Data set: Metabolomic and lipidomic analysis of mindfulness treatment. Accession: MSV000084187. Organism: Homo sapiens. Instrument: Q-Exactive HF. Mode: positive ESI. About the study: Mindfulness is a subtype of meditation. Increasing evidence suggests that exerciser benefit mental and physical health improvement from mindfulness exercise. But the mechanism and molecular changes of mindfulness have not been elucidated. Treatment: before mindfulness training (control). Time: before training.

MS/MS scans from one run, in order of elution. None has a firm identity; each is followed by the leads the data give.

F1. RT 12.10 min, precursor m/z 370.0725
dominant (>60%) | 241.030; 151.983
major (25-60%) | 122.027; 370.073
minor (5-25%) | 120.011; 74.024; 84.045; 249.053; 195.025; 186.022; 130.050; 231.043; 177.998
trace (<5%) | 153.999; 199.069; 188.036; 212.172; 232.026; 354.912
Tentatively NC(CCC(=O)NC(CSSCC(N)C(=O)O)C(=O)O)C(=O)O (C11H19N3O7S2, [M+H]+). Class: Carboxylic acids and derivatives. Estimated probability 0.62.
Chance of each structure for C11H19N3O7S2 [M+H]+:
  NC(CCC(=O)NC(CSSCC(N)C(=O)O)C(=O)O)C(=O)O (0.62)
  not listed (0.38)
Assigned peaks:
  74.024 C2H4NO2+
  84.045 C4H6NO+
  120.011 C3H6NO2S+
  122.027 C3H8NO2S+
  130.050 C5H8NO3+
  186.022 C7H8NO3S+ (C4H12N2O4S lost)
  231.043 C8H11N2O4S+ (C3H9NO3S lost)
  241.030 C6H13N2O4S2+ (C5H7NO3 lost)
  249.053 C8H13N2O5S+ (C3H7NO2S lost)
  370.073 C11H20N3O7S2+ precursor

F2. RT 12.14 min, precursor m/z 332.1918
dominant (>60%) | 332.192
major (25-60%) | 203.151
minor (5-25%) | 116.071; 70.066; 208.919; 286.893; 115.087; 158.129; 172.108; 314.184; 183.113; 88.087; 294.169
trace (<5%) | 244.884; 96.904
Likely formula C13H25N5O5 ([M+H]+, ion C13H26N5O5+). Class: Carboxylic acids and derivatives. Estimated probability 0.85.
Assigned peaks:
  70.066 C4H8N+
  88.087 C3H10N3+
  115.087 C5H11N2O+
  116.071 C5H10NO2+
  158.129 C7H16N3O+ (C6H10N2O4 lost)
  172.108 C7H14N3O2+ (C6H12N2O3 lost)
  183.113 C9H15N2O2+ (C4H11N3O3 lost)
  203.151 C8H19N4O2+ (C5H7NO3 lost)
  332.192 C13H26N5O5+ precursor

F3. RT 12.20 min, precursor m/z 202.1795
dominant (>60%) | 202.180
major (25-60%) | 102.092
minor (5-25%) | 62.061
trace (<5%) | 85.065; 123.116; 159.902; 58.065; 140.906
Tentatively 4-Hydroxy-1-(2-hydroxyethyl)-2,2,6,6-tetramethylpiperidine, CC1(C)CC(O)CC(C)(C)N1CCO or a related isomer (C11H23NO2, [M+H]+). Class: Piperidines. Estimated probability 0.53.
Chance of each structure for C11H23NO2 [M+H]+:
  4-Hydroxy-1-(2-hydroxyethyl)-2,2,6,6-tetramethylpiperidine, CC1(C)CC(O)CC(C)(C)N1CCO (0.39)
  1-(2-hydroxyethyl)-2,2,5,6-tetramethylpiperidin-4-ol, CC1C(O)CC(C)(C)N(CCO)C1C (0.04)
  1-(2-hydroxyethyl)-2,2,5,5-tetramethylpiperidin-4-ol, CC1(C)CN(CCO)C(C)(C)CC1O (0.04)
  not listed (0.53)
Assigned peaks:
  62.061 C2H8NO+ (C9H16O lost)
  102.092 C5H12NO+ (C6H12O lost)
  202.180 C11H24NO2+ precursor
